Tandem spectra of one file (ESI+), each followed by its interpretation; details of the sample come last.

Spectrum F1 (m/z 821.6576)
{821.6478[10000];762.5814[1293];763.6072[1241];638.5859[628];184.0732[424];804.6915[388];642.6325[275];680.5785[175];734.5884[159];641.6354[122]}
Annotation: Probably SM 41:2;O2, C46H91N2O6P, as [M+Na]+. Confidence 0.86. Eluted at 7.6 min.
Peak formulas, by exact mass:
762.5814 C43H82NNaO6P+ (loss of C3H9N)
763.6072 C43H85N2NaO5P+ (loss of C3H6O)
821.6478 C46H91N2NaO6P+ (precursor)

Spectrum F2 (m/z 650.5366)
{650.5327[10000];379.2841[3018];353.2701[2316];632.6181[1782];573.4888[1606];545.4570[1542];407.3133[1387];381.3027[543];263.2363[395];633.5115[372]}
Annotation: Tentative composition C39H72NO6+. Eluted at 7.6 min.
Peak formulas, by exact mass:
263.2363 C18H31O+
353.2701 C21H37O4+
379.2841 C23H39O4+
381.3027 C23H41O4+
545.4570 C35H61O4+
573.4888 C37H65O4+ (loss of C2H7NO2)
633.5115 C39H69O6+ (loss of NH3)
650.5327 C39H72NO6+ (precursor)

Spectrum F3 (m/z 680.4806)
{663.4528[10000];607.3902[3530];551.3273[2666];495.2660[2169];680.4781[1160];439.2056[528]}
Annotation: [M+NH4]+ of C42H63O4P; probably Tris(2,4-di-tert-butylphenyl)phosphate, CC(C)(C)c1ccc(OP(=O)(Oc2ccc(C(C)(C)C)cc2C(C)(C)C)Oc2ccc(C(C)(C)C)cc2C(C)(C)C)c(C(C)(C)C)c1 or a near isomer. Likely class: Organic phosphoric acids and derivatives. Confidence 0.78. Eluted at 7.6 min.
Ranked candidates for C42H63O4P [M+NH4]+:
Tris(2,4-di-tert-butylphenyl)phosphate, CC(C)(C)c1ccc(OP(=O)(Oc2ccc(C(C)(C)C)cc2C(C)(C)C)Oc2ccc(C(C)(C)C)cc2C(C)(C)C)c(C(C)(C)C)c1 36%
tris(3,5-ditert-butylphenyl) phosphate, CC(C)(C)c1cc(OP(=O)(Oc2cc(C(C)(C)C)cc(C(C)(C)C)c2)Oc2cc(C(C)(C)C)cc(C(C)(C)C)c2)cc(C(C)(C)C)c1 4%
other 60%
Peak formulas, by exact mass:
439.2056 C26H32O4P+
495.2660 C30H40O4P+
551.3273 C34H48O4P+
607.3902 C38H56O4P+ (loss of C4H11N)
663.4528 C42H64O4P+ (loss of NH3)
680.4781 C42H67NO4P+ (precursor)

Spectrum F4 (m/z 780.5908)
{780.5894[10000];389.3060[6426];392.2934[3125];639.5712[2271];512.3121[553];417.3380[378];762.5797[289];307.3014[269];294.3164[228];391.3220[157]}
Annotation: Tentatively the lipid PE O-40:5 (C45H82NO7P, [M+H]+). Confidence 0.52. Eluted at 7.6 min.
Peak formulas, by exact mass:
307.3014 C21H39O+
389.3060 C25H41O3+
417.3380 C27H45O3+
512.3121 C27H47NO6P+
639.5712 C43H75O3+
762.5797 C45H81NO6P+ (loss of H2O)
780.5894 C45H83NO7P+ (precursor)

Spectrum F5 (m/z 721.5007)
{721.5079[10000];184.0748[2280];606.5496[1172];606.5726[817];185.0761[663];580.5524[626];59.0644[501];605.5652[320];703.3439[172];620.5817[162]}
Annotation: Tentative composition C44H70N2O4P+. This ion alone may not settle the call. Confidence 0.53. Eluted at 7.7 min.
Peak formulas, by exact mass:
606.5496 C41H70N2O+•
721.5079 C44H70N2O4P+ (precursor)

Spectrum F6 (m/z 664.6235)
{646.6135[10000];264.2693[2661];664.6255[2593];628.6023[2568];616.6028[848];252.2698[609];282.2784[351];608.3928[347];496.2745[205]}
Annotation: Tentatively the lipid Cer 42:2;O3 (C42H81NO4, [M+H]+). Confidence 0.63. Eluted at 7.7 min.
Peak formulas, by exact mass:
252.2698 C17H34N+
264.2693 C18H34N+
616.6028 C41H78NO2+ (loss of CH4O2)
628.6023 C42H78NO2+ (loss of 2 H2O)
646.6135 C42H80NO3+ (loss of H2O)
664.6255 C42H82NO4+ (precursor)

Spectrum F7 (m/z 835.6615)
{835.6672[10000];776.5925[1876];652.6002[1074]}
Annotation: Likely formula C47H93N2O6P ([M+Na]+, ion C47H93N2NaO6P+). Confidence 0.75. Eluted at 7.9 min.
Peak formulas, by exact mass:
776.5925 C44H84NNaO6P+ (loss of C3H9N)
835.6672 C47H93N2NaO6P+ (precursor)

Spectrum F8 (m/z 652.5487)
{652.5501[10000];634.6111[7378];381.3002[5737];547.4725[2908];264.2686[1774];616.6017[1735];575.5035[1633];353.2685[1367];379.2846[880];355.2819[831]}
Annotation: Tentative composition C39H74NO6+. Likely class: Glycerolipids. Confidence 0.62. Eluted at 7.9 min.
Peak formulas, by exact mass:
264.2686 C18H34N+
353.2685 C21H37O4+
379.2846 C23H39O4+
381.3002 C23H41O4+
547.4725 C35H63O4+
575.5035 C37H67O4+ (loss of C2H7NO2)
652.5501 C39H74NO6+ (precursor)

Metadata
Species: Mus musculus
Material: sciatic nerve
Health: control
Enos background: +/+
Genotype: db/m
Project: Metabolomics Workbench ST000672 - GNPS - Diabetic Microvascular Plasma/Tissue Comparison (part II)
MassIVE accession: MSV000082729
